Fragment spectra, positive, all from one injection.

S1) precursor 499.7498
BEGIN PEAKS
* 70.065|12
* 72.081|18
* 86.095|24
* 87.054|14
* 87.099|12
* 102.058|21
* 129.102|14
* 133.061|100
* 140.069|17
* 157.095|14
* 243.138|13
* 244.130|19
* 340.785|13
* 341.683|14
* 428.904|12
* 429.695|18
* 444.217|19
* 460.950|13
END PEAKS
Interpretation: Small ions: 86.095 C5H12N+, 72.081 C4H10N+, 70.065 C4H8N+. No confident formula. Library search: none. Observed at 247 s.

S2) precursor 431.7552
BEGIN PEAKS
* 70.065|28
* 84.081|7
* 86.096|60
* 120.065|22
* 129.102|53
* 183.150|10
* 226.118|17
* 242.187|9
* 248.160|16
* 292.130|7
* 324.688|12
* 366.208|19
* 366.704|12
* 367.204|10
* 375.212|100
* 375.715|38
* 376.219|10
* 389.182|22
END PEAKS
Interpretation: Small ions: 120.065 C4H10NO3+, 86.096 C5H12N+, 84.081 C5H10N+, 70.065 C4H8N+. No confident formula. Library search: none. Observed at 237 s.

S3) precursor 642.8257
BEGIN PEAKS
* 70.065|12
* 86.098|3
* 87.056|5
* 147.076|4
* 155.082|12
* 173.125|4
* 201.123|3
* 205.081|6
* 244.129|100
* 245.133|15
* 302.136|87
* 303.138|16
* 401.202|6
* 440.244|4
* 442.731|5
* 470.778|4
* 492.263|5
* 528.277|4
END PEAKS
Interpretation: Small ions: 87.056 C3H7N2O+, 70.065 C4H8N+. No confident formula. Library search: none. Observed at 245 s.

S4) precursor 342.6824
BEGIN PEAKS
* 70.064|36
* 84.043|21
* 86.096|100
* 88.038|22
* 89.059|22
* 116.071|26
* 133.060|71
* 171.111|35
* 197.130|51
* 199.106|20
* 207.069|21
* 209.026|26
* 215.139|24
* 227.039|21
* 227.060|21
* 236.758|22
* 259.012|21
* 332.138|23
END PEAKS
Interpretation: Small ions: 116.071 C5H10NO2+, 89.059 C4H9O2+, 86.096 C5H12N+, 70.064 C4H8N+. No confident formula. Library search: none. Observed at 240 s.

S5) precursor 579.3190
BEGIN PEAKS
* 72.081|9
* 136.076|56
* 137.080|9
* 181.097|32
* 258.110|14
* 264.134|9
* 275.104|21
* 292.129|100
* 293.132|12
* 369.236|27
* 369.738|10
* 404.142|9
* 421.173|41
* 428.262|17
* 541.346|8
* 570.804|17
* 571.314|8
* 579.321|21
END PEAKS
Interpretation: Small ions: 72.081 C4H10N+. No confident formula. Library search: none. Observed at 245 s.

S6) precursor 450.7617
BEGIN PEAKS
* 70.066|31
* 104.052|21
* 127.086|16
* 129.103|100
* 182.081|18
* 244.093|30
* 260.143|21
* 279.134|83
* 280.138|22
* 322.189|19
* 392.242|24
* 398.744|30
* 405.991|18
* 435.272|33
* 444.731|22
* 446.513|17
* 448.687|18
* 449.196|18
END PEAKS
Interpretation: Small ions: 129.103 C6H13N2O+, 70.066 C4H8N+. No confident formula. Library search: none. Observed at 249 s.

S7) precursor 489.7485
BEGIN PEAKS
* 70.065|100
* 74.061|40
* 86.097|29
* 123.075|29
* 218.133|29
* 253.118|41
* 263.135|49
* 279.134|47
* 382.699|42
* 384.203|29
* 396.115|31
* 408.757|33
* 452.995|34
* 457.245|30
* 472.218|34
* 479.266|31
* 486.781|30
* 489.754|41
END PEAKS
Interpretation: Small ions: 86.097 C5H12N+, 74.061 C3H8NO+, 70.065 C4H8N+. No confident formula. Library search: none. Observed at 244 s.

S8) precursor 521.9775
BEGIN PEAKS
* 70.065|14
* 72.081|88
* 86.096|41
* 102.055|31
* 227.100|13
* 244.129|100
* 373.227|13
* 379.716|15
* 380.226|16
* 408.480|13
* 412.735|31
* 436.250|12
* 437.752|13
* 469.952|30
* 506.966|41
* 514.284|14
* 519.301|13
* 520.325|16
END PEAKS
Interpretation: Small ions: 102.055 C4H8NO2+, 86.096 C5H12N+, 72.081 C4H10N+, 70.065 C4H8N+. No confident formula. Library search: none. Observed at 238 s.

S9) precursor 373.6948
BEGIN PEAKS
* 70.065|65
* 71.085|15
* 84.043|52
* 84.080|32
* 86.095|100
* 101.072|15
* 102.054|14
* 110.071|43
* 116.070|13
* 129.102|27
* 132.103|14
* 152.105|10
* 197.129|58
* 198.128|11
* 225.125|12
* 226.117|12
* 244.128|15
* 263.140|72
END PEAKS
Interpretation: Small ions: 116.070 C5H10NO2+, 102.054 C4H8NO2+, 101.072 C4H9N2O+, 86.095 C5H12N+, 84.080 C5H10N+, 71.085 C5H11+, 70.065 C4H8N+. No confident formula. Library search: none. Observed at 241 s.

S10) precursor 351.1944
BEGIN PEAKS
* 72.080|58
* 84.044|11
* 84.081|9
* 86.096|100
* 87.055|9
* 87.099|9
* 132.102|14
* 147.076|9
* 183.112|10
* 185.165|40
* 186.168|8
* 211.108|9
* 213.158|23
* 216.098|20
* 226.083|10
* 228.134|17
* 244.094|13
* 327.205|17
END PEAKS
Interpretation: Small ions: 147.076 C5H11N2O3+, 87.055 C3H7N2O+, 86.096 C5H12N+, 84.081 C5H10N+, 84.044 C4H6NO+, 72.080 C4H10N+. No confident formula. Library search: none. Observed at 239 s.

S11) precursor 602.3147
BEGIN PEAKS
* 86.096|12 [C5H12N+]
* 87.055|22 [C3H7N2O+]
* 88.039|5 [C3H6NO2+]
* 177.127|5 [C12H17O+]
* 200.139|34 [C9H18N3O2+]
* 216.098|18
* 226.084|11 [C10H8N7+]
* 228.134|16 [C10H18N3O3+]
* 244.093|100
* 245.095|5
* 245.189|6 [C17H25O+]
* 323.103|6
* 324.082|5
* 339.168|5
* 341.109|14 [C13H17N4O7+]
* 358.135|57 [C13H20N5O7+]
* 359.138|13
* 471.220|9
END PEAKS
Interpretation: [M+H]+ of C25H43N7O10; a weak lead is CC(C)CC(NC(=O)C(CC(C)C)NC(=O)C(CC(N)=O)NC(=O)C(CCC(=O)O)NC(=O)C(N)CC(N)=O)C(=O)O or something close to it. Confidence 0.52. Observed at 251 s.
Structure candidates for C25H43N7O10 [M+H]+, most likely first: CC(C)CC(NC(=O)C(CC(C)C)NC(=O)C(CC(N)=O)NC(=O)C(CCC(=O)O)NC(=O)C(N)CC(N)=O)C(=O)O 0.18; CCC(C)C(NC(=O)C(CC(N)=O)NC(=O)C(CCC(=O)O)NC(=O)C(N)CC(N)=O)C(=O)NC(CC(C)C)C(=O)O (in silico) 0.03; not listed 0.79

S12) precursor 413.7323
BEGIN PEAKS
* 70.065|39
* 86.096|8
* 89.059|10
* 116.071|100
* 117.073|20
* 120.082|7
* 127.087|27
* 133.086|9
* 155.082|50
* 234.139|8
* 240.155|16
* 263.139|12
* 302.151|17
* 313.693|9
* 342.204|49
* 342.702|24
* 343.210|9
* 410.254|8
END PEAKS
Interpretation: Small ions: 127.087 C6H11N2O+, 120.082 C8H10N+, 116.071 C5H10NO2+, 89.059 C4H9O2+, 86.096 C5H12N+, 70.065 C4H8N+. No confident formula. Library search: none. Observed at 245 s.

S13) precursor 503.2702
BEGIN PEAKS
* 70.065|4 [C4H8N+]
* 84.044|7 [C4H6NO+]
* 86.096|62 [C5H12N+]
* 102.055|14 [C4H8NO2+]
* 132.102|31 [C6H14NO2+]
* 197.129|25 [C10H17N2O2+]
* 213.084|7 [C4H13N4O6+]
* 215.139|62 [C10H19N2O3+]
* 216.142|7
* 225.123|5 [C11H17N2O3+]
* 231.097|8 [C9H15N2O5+]
* 241.083|4
* 243.134|100 [C11H19N2O4+]
* 244.138|11
* 259.094|9
* 260.095|4
* 354.167|7
* 372.179|5 [C21H26NO5+]
END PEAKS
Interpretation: [M+H]+ of C22H38N4O9; a weak lead is CC(C)CC(N)C(=O)NC(CCC(=O)O)C(=O)NC(CCC(=O)O)C(=O)NC(CC(C)C)C(=O)O or something close to it. Class: Polypeptides. Confidence 0.52. Observed at 237 s.
Structure candidates for C22H38N4O9 [M+H]+, most likely first: CC(C)CC(N)C(=O)NC(CCC(=O)O)C(=O)NC(CCC(=O)O)C(=O)NC(CC(C)C)C(=O)O 0.34; not listed 0.66

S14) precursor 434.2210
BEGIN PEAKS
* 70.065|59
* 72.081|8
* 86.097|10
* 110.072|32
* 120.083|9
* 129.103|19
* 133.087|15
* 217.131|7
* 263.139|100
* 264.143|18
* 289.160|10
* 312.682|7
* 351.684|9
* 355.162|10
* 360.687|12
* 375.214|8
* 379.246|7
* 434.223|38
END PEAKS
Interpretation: Small ions: 133.087 C6H13O3+, 129.103 C6H13N2O+, 86.097 C5H12N+, 72.081 C4H10N+, 70.065 C4H8N+. No confident formula. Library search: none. Observed at 242 s.

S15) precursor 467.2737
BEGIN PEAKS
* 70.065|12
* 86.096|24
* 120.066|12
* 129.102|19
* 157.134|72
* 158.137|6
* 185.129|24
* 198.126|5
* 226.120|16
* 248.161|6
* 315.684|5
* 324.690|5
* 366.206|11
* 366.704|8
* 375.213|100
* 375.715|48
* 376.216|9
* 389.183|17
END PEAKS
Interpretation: Small ions: 120.066 C4H10NO3+, 86.096 C5H12N+, 70.065 C4H8N+. No confident formula. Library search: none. Observed at 244 s.

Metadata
Species: Pseudomonas psychrophila
Study design: Pseudomonas psychrophila JB418 was grown on 10% cheese curd agar and extracted with acetonitrile for LC-MS/MS. Individual biological replicates, a pooled replicate, medium controls and solvent blanks were analysed.
Strain: JB418
Medium: 10% cheese curd agar
Method: Bruker Impact II qTOF, 100% methanol
Extract: acetonitrile
Project: 20200311 Pseudomonas psychrophila sp JB418 MS2
